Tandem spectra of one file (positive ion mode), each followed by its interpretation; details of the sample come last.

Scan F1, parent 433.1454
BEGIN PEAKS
166.0498; 100% C8H8NO3+,
194.0447; 22% C9H8NO4+,
208.0603; 18% C10H10NO4+,
167.0533; 11%,
226.0708; 7% C10H12NO5+,
149.0472; 7%,
165.0421; 5%,
195.0503; 5%,
127.0391; 5% C6H7O3+
END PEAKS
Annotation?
Tentative composition C17H25N2O11+. Confidence 0.63. tR 2.9 min.

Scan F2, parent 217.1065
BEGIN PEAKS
97.1017; 100% C7H13+ loss of C3H4O5,
125.0963; 38% C8H13O+ loss of C2H4O4,
158.0813; 31%,
155.0703; 27% C8H11O3+ loss of C2H6O2,
217.1064; 20% C10H17O5+ (precursor),
173.0810; 19% C8H13O4+ loss of C2H4O,
87.0446; 16% C4H7O2+ loss of C6H10O3,
111.0443; 13% C6H7O2+ loss of C4H10O3,
199.1327; 12%,
98.1050; 8%,
86.0606; 6%,
129.0547; 6% C6H9O3+ loss of C4H8O2,
172.0967; 6%,
101.0600; 5% C5H9O2+ loss of C5H8O3
END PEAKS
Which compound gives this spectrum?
Tentatively Lactone G (AA-DEG), O=C1CCCCC(=O)OCCOCCO1 (C10H16O5, [M+H]+). A better scan would help confirm this. Confidence 0.53. tR 2.9 min.
Possible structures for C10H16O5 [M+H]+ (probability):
  Lactone G (AA-DEG), O=C1CCCCC(=O)OCCOCCO1 53%
  not listed 47%

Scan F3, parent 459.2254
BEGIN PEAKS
135.1168; 100% C10H15+,
211.1691; 96% C13H23O2+,
109.1015; 78% C8H13+,
193.1587; 64% C13H21O+,
175.1481; 57% C13H19+,
119.0872; 35%,
166.0521; 30%,
133.1013; 21% C10H13+,
137.0961; 18% C9H13O+,
95.0859; 17% C7H11+,
127.0406; 17%,
107.0871; 15%,
212.1758; 14%,
151.1502; 13%
END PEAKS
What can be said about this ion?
[M+H]+ of C22H34O10; a weak lead is CC1=CC(=O)CC(C)(C)C1CCC(C)OC1OC(COC(=O)CC(=O)O)C(O)C(O)C1O or something close to it. Class: Fatty Acyls. Confidence 0.68. tR 3.0 min.
Possible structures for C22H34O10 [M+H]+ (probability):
  CC1=CC(=O)CC(C)(C)C1CCC(C)OC1OC(COC(=O)CC(=O)O)C(O)C(O)C1O 68%
  not listed 32%

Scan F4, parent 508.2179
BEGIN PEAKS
237.0756; 100% C12H13O5+,
209.0808; 29% C11H13O4+,
191.0702; 25% C11H11O3+,
177.0546; 22% C10H9O3+,
149.0598; 21% C9H9O2+,
238.0791; 16%,
151.0390; 15% C8H7O3+,
148.0519; 11% C9H8O2+•,
121.0650; 9% C8H9O+,
181.0859; 8% C10H13O3+,
162.0311; 7%,
210.0860; 6%,
131.0493; 6% C9H7O+,
163.0752; 5% C10H11O2+
END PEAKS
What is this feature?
C25H34NO10+; most likely C25H30O10 as [M+NH4]+. No structure assigned. Confidence 0.81. tR 2.9 min.

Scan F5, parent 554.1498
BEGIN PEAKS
151.0390; 100% C8H7O3+,
169.0495; 19% C8H9O4+,
152.0425; 11%,
295.0807; 9% C14H15O7+,
207.0653; 5% C11H11O4+,
313.0907; 5%,
81.0342; 5% C5H5O+
END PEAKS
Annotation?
The ion is C24H28NO14+. A better scan would help confirm this. Confidence 0.97. tR 2.7 min.

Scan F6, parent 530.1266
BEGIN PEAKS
530.1270; 100% C23H25NNaO12+ (precursor),
270.1336; 43%,
240.1229; 16%,
258.1100; 14% C13H17NNaO3+,
484.1962; 12%,
207.0687; 10% C14H9NO+•,
335.0746; 9% C14H16NaO8+ loss of C9H9NO4,
127.0408; 8%,
271.1366; 8%,
252.1267; 7%,
218.0453; 6% C11H8NO4+,
195.0921; 6%,
85.0298; 5%,
167.0727; 5% C12H9N+•
END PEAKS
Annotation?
Tentative composition C23H25NNaO12+. Another ion of the same compound would help confirm this. Confidence 0.72. tR 3.0 min.

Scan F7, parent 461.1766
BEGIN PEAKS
166.0499; 100% C8H8NO3+,
196.0604; 82% C9H10NO4+,
195.0526; 22% C9H9NO4+•,
224.0553; 22% C10H10NO5+,
194.0448; 15% C9H8NO4+,
238.0709; 14% C11H12NO5+,
181.0369; 11% C8H7NO4+•,
167.0534; 10%,
127.0391; 10% C6H7O3+,
109.0287; 9% C6H5O2+,
208.0603; 9% C10H10NO4+,
163.0263; 7%,
385.0998; 7%,
225.0632; 7%
END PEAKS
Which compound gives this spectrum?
C19H29N2O11+; most likely C19H25NO11 as [M+NH4]+. No structure assigned. A better scan would help confirm this. Confidence 0.75. tR 2.7 min.

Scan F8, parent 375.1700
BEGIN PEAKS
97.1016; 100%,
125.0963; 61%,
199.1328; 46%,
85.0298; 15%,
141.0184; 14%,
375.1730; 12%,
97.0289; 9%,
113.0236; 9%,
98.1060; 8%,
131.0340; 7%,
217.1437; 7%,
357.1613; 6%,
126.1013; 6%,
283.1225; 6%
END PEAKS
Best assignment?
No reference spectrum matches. Candidate ion formulas, none certain: C15H27N4O5S+ 0.13. Low-mass fragments fit 113.0236 C5H5O3+, 97.1016 C7H13+, 97.0289 C5H5O2+. tR 3.0 min.

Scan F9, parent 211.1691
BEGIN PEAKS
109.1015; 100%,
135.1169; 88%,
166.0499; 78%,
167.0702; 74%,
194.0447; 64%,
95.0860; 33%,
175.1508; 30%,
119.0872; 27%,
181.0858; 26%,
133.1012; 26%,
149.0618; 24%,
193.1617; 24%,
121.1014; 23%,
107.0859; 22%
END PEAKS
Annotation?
C13H23O2+; most likely C13H22O2 as [M+H]+. No structure assigned. tR 2.8 min.

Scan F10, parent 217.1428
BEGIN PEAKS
97.1017; 100% C7H13+ loss of C4H8O4,
125.0963; 40% C8H13O+ loss of C3H8O3,
158.0812; 30%,
155.0703; 23% C8H11O3+ loss of C3H10O,
87.0446; 16% C4H7O2+ loss of C7H14O2,
173.0810; 16% C8H13O4+ loss of C3H8,
199.1328; 12% C11H19O3+ loss of H2O,
111.0444; 11% C6H7O2+ loss of C5H14O2,
98.1050; 9%,
129.0547; 5% C6H9O3+ loss of C5H12O,
101.0613; 5%,
172.0969; 5%,
86.0607; 4%
END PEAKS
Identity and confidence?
C11H21O4+; most likely C11H20O4 as [M+H]+. No structure assigned. Confidence 0.85. tR 3.0 min.

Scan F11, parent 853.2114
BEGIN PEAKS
407.0821; 100%,
169.0471; 96%,
408.0862; 26%,
213.0368; 26%,
259.0420; 24% C5H11N2O10+,
438.0993; 14% C26H16NO6+,
437.0922; 10%,
197.0424; 10% C7H10NaO5+,
96.0187; 9%,
141.0541; 9%,
109.0277; 9%,
153.0160; 7% C5H6NaO4+,
214.0472; 7% C10H9NNaO3+,
200.0322; 6% C9H7NNaO3+
END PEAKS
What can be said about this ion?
C34H42N2NaO22+; most likely C17H21NO11 as [2M+Na]+. No structure assigned. Another ion of the same compound would help confirm this. Confidence 0.85. tR 2.7 min.

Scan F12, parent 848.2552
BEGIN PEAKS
166.0499; 100% C8H8NO3+,
194.0448; 36% C9H8NO4+,
226.0709; 26% C10H12NO5+,
208.0603; 20% C10H10NO4+,
167.0534; 9%,
195.0531; 6%,
149.0471; 5%
END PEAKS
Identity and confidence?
C34H46N3O22+; most likely C17H21NO11 as [2M+NH4]+. No structure assigned. Another ion of the same compound would help confirm this. Confidence 0.85. tR 2.8 min.

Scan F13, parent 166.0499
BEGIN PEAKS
166.0499; 100% C8H8NO3+ (precursor),
84.9603; 11%,
123.0443; 8% C7H7O2+ loss of HNCO,
95.0496; 8% C6H7O+ loss of C2HNO2,
122.0603; 6% C7H8NO+ loss of CO2,
110.0604; 5% C6H8NO+ loss of C2O2,
138.0551; 3% C7H8NO2+ loss of CO,
102.9707; 3%,
151.0265; 3% C7H5NO3+•,
107.0860; 2%,
120.9811; 2%,
120.0812; 2%,
121.1015; 1%,
141.0565; 1%
END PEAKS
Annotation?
The ion is C8H8NO3+. A better scan would help confirm this. Confidence 0.94. tR 2.9 min.

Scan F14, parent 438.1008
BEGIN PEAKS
169.0472; 100% C6H10NaO4+,
407.0823; 49% C16H18NNaO10+•,
185.0421; 15% C6H10NaO5+,
141.0523; 13% C5H10NaO3+,
408.0864; 13%,
213.0369; 12% C7H10NaO6+,
170.0505; 8%,
197.0421; 6% C7H10NaO5+,
216.0269; 6% C9H7NNaO4+,
155.0316; 6% C5H8NaO4+,
156.0394; 5%,
125.0211; 5% C4H6NaO3+,
259.0418; 4%,
95.0109; 4% C3H4NaO2+
END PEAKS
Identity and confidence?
C17H21NNaO11+; most likely C17H21NO11 as [M+Na]+. No structure assigned. Another ion of the same compound would help confirm this. Confidence 0.86. tR 2.9 min.

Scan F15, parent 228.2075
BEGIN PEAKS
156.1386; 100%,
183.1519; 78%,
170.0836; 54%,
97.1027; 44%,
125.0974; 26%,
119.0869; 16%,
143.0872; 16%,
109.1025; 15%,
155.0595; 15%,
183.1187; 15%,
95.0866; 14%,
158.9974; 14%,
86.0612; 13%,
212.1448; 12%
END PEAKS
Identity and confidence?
Tentative composition C12H26N3O+. A better scan would help confirm this. tR 2.9 min.

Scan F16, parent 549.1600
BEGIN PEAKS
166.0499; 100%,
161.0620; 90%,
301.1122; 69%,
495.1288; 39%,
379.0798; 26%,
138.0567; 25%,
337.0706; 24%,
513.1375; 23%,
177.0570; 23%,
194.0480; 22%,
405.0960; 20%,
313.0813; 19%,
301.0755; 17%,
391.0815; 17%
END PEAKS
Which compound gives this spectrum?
The ion is C26H29O13+. A better scan would help confirm this. Much of the strong signal is not assigned to this ion. tR 2.7 min.

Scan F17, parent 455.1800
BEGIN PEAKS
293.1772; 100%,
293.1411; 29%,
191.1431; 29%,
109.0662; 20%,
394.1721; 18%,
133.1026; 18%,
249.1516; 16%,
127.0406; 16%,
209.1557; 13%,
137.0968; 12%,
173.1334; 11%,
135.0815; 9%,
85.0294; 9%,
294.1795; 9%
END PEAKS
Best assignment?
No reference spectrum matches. No confident formula. Low-mass fragments fit 173.1334 C13H17+, 137.0968 C9H13O+, 135.0815 C9H11O+, 133.1026 C10H13+, 85.0294 C4H5O2+. tR 3.0 min.

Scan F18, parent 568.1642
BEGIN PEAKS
181.0496; 100% C9H9O4+,
166.0499; 27% C8H8NO3+,
182.0530; 12%,
138.0551; 8% C7H8NO2+,
199.0601; 8% C9H11O5+,
325.0920; 7% C15H17O8+,
194.0448; 6% C9H8NO4+,
155.0702; 5% C8H11O3+,
167.0535; 4%
END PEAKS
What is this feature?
Tentative composition C25H30NO14+. Confidence 0.54. tR 2.8 min.

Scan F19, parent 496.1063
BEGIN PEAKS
465.0876; 100% C18H20NNaO12+•,
127.0003; 92% C3H4NaO4+,
169.0471; 85% C6H10NaO4+,
169.0107; 83% C5H6NaO5+,
141.0521; 53% C5H10NaO3+,
227.0562; 49% C10H11O6+,
209.0841; 46% C14H11NO+•,
271.0469; 46% C11H11O8+,
255.0481; 41% C9H12NaO7+,
210.0837; 38%,
140.0081; 35%,
466.0919; 31%,
149.0600; 29% C9H9O2+,
243.0514; 29% C10H11O7+
END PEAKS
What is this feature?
C19H23NNaO13+; most likely C19H23NO13 as [M+Na]+. No structure assigned. Another ion of the same compound would help confirm this. Confidence 0.84. tR 2.7 min.

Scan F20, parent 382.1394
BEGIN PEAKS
170.0600; 100% C11H8NO+,
215.0816; 40% C12H11N2O2+ loss of C8H9NO3,
309.1236; 35% C18H17N2O3+ loss of C2H3NO2,
178.0524; 16%,
171.0635; 14%,
131.0703; 13% C6H11O3+,
169.0784; 12%,
310.1268; 10%,
144.0828; 7%,
130.0652; 7% C9H8N+,
221.1155; 6%,
216.0841; 6%,
291.1125; 6% C18H15N2O2+ loss of C2H5NO3,
127.0406; 4%
END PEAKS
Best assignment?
C20H20N3O5+; most likely C20H19N3O5 as [M+H]+. No structure assigned. Confidence 0.74. tR 2.9 min.

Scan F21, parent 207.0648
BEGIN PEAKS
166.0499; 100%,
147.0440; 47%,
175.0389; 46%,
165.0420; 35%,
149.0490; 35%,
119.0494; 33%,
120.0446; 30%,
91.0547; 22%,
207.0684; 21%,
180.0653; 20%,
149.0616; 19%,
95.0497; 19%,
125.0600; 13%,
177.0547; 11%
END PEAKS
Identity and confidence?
Tentative composition C11H11O4+. Much of the strong signal is not assigned to this ion. tR 2.7 min.

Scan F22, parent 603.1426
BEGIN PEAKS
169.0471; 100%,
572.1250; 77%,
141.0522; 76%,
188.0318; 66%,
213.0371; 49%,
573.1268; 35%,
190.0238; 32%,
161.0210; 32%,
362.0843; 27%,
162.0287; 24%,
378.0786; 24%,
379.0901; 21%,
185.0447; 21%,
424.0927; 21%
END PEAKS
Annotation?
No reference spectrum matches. No confident formula. tR 3.0 min.

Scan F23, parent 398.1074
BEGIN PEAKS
208.0606; 100% C10H10NO4+ loss of C7H10O6,
109.0300; 56%,
237.1104; 53%,
149.0479; 47% C8H7NO2+•,
127.0390; 44% C6H7O3+,
120.0461; 35%,
165.0443; 35%,
81.0348; 33% C5H5O+,
137.0616; 32%,
257.1787; 29%,
177.0573; 28% C13H7N+•,
166.0517; 26%,
109.0664; 22%,
95.0867; 21% C7H11+
END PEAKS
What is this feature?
Tentative composition C17H20NO10+. Another ion of the same compound would help confirm this. Confidence 0.85. tR 2.9 min.

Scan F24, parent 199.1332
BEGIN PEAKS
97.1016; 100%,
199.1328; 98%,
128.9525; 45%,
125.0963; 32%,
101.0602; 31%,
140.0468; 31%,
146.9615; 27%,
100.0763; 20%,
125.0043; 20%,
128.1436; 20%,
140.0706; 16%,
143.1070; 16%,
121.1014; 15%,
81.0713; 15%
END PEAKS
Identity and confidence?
Tentative composition C11H19O3+. tR 3.0 min.

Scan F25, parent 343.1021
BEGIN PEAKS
181.0495; 100% C9H9O4+ loss of C6H10O5,
182.0529; 13%,
273.1668; 8%,
325.0911; 7%,
81.0342; 7% C5H5O+,
140.0469; 6%,
155.0725; 6%,
109.0288; 5% C6H5O2+,
199.0601; 4% C9H11O5+ loss of C6H8O4
END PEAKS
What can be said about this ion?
[M+H-H2O]+ of C15H20O10; a weak lead is COc1cc(C(=O)OCC2OC(O)C(O)C(O)C2O)cc(OC)c1O or something close to it. Class: Tannins. Confidence 0.58. tR 2.9 min.
Possible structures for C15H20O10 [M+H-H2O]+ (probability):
  COc1cc(C(=O)OCC2OC(O)C(O)C(O)C2O)cc(OC)c1O 58%
  Benzoic acid + 1O, 2MeO, O-Hex, COc1cc(C(=O)OC2OC(CO)C(O)C(O)C2O)cc(OC)c1O 5%
  not listed 37%

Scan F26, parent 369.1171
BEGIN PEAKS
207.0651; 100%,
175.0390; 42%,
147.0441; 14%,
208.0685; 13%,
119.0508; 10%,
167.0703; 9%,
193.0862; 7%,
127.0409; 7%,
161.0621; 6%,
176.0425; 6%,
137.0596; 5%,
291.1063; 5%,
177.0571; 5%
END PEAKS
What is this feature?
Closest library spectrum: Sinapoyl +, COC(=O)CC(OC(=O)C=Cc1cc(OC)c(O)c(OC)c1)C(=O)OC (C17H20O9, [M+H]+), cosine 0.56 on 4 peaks; too weak to name it. No confident formula. Mass differences fit C6H10O5 to 207.0651. tR 3.0 min.

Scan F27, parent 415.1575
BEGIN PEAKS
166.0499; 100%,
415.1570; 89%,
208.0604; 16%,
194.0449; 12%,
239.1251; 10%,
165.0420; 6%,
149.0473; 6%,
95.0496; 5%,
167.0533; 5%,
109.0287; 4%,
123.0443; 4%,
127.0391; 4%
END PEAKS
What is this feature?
The ion is C17H28NaO10+. Another ion of the same compound would help confirm this. Much of the strong signal is not assigned to this ion. tR 3.0 min.

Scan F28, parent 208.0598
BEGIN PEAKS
149.0491; 100%,
165.0422; 92% C8H7NO3+•,
120.0447; 79% C7H6NO+ loss of C3H4O3,
166.0499; 78% C8H8NO3+ loss of C2H2O,
95.0497; 54% C6H7O+ loss of C4H3NO3,
175.0416; 39%,
147.0441; 32% C9H7O2+ loss of CH3NO2,
149.0615; 31%,
150.0186; 31% C7H4NO3+ loss of C3H6O,
180.0654; 29% C9H10NO3+ loss of CO,
119.0495; 28% C8H7O+ loss of C2H3NO3,
125.0599; 26% C7H9O2+ loss of C3HNO2,
91.0547; 25% C7H7+ loss of C3H3NO4,
122.0364; 21% C7H6O2+•
END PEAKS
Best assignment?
Tentative composition C10H10NO4+. Another ion of the same compound would help confirm this. Confidence 0.78. tR 2.8 min.

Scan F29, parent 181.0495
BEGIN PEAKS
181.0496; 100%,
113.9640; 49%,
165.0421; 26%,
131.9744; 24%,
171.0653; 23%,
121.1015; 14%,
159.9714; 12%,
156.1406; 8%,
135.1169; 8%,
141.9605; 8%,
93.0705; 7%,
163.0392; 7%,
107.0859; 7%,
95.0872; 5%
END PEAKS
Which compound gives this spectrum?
The ion is C9H9O4+. Much of the strong signal is not assigned to this ion. tR 2.9 min.

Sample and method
Organism or sample type: Zea mays
Mass spectrometer: Q-Exactive
Study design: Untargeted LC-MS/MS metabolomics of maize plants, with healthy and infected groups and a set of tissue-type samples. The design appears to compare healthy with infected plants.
Health: healthy
Method: Q-Exactive LC-MS/MS
Title: 3D-Maize I
